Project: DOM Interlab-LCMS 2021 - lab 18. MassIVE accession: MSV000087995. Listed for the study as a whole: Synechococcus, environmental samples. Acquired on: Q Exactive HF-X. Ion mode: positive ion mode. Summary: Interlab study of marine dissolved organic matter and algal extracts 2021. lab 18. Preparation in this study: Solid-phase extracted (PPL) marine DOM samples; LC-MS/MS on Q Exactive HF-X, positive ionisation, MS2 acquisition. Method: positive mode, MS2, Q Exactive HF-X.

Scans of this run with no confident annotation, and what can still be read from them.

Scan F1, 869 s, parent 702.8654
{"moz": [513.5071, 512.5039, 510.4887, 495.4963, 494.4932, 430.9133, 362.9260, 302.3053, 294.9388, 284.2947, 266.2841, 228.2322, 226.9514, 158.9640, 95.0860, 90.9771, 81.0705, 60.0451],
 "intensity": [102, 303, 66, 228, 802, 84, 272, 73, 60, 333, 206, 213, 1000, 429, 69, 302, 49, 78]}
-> Fragments with one fitting formula: 95.0860 C7H11+, 60.0451 C2H6NO+. No formula scored well. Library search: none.

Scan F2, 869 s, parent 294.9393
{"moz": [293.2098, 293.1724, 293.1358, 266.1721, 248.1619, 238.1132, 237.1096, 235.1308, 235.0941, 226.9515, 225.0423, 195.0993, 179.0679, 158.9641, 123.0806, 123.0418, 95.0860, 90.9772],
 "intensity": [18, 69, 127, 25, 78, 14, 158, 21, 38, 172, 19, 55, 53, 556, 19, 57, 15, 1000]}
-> Likely inorganic or metal-containing ion.

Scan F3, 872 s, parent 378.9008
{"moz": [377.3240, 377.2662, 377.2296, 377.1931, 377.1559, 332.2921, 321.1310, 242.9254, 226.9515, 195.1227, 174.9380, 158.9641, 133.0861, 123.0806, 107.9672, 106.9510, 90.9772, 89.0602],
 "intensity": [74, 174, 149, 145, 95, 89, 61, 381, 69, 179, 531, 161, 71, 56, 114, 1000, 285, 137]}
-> Fragments with one fitting formula: 89.0602 C4H9O2+. No formula scored well. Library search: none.
